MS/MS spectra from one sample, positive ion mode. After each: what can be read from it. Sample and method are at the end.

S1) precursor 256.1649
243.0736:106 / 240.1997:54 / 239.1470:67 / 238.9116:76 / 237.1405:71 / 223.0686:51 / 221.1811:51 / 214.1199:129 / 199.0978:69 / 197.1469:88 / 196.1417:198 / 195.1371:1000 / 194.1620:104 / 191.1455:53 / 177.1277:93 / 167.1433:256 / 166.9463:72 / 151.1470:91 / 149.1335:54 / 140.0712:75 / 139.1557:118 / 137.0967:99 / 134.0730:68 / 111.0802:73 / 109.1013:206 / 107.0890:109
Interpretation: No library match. Formula candidates: C12H22N3O3+ (56% of fragment height). Precursor loses C3H6 to 214.1199. It comes off at 4.4 min.

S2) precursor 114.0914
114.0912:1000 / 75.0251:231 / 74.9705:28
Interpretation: Best ion formula, uncertain: C6H12NO+. This ion alone may not settle the call. It comes off at 2.9 min.

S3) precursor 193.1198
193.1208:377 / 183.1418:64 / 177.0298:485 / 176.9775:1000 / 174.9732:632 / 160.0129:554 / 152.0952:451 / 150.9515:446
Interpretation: Ion formula C10H18NaO2+; adduct and structure open. This ion alone may not settle the call. Some main peaks are unassigned, so the spectrum may be mixed. It comes off at 4.5 min.

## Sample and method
MS platform: maXis
Study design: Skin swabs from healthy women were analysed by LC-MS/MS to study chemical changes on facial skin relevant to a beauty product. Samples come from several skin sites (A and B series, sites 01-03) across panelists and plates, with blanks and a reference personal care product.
Run type: blank
Method: C18 reverse phase, ESI positive, maXis
Project: Shiseido skin samples
MassIVE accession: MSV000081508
